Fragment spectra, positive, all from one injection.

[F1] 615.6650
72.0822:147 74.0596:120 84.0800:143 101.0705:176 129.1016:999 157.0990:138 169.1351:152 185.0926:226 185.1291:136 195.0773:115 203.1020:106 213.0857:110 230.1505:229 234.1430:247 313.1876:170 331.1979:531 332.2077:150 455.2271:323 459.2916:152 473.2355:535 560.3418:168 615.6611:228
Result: Low-mass fragments fit 101.0705 C4H9N2O+, 84.0800 C5H10N+, 74.0596 C3H8NO+. No confident formula. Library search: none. Eluted at 2.6 min.

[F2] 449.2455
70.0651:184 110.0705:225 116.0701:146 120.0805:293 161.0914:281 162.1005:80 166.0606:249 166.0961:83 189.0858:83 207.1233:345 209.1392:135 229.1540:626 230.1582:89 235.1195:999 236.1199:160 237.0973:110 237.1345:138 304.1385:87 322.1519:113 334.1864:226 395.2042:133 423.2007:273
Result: Likely magnesium adduct ion: MgC17H37N4O8+. Eluted at 3.7 min.

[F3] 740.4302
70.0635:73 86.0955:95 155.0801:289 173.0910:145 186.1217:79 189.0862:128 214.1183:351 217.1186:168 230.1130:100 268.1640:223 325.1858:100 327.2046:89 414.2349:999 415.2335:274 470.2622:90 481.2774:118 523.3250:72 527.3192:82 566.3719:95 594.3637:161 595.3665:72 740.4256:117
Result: Low-mass fragments fit 173.0910 C7H13N2O3+, 86.0955 C5H12N+. No confident formula. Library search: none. Eluted at 3.7 min.

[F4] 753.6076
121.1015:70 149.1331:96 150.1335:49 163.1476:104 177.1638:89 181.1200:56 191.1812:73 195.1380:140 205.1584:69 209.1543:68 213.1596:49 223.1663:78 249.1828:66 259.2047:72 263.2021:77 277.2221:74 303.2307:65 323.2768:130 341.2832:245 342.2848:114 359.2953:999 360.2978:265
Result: Low-mass fragments fit 163.1476 C12H19+, 121.1015 C9H13+. No confident formula. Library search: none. Eluted at 7.0 min.

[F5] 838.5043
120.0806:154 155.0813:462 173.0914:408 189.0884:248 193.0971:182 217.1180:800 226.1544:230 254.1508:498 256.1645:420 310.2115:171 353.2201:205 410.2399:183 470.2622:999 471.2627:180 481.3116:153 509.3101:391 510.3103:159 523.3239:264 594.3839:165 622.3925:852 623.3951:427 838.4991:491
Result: Low-mass fragments fit 173.0914 C7H13N2O3+, 120.0806 C8H10N+. No confident formula. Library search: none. Eluted at 3.8 min.

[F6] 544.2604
70.0632:64 72.0818:55 120.0434:73[C7H6NO+] 187.1050:63 237.0820:58[C6H13N4O6+] 248.1020:84[C12H14N3O3+] 266.1138:300 267.1123:56[C16H15N2O2+] 294.1063:999[C13H16N3O5+] 295.1104:83 365.1827:272 366.1703:64 383.1993:95 393.1830:107[C14H27N5O8+•]
Result: Ion formula probably C23H38N5O10+. Another ion of the same compound would help confirm this. Eluted at 2.4 min.

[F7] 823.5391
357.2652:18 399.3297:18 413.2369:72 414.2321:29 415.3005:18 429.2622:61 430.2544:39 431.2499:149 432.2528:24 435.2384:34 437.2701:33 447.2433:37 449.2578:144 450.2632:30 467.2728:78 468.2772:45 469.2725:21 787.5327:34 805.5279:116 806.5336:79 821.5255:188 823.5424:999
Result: Neutral losses: H2O to 805.5279. No confident formula. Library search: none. Eluted at 5.8 min.

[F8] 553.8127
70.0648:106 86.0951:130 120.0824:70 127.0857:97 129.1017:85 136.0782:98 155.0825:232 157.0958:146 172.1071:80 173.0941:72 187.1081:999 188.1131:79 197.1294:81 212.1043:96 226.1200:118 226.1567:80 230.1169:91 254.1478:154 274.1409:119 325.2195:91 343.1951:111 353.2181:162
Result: Low-mass fragments fit 172.1071 C7H14N3O2+, 70.0648 C4H8N+. No confident formula. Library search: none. Eluted at 3.4 min.

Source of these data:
Species: Acinonyx jubatus
MS platform: maXis
Run details: treatment: diet change to new meat diet; time: DAY 16; material: feces; method: C18 positive ESI maXis; health: healthy
Dataset: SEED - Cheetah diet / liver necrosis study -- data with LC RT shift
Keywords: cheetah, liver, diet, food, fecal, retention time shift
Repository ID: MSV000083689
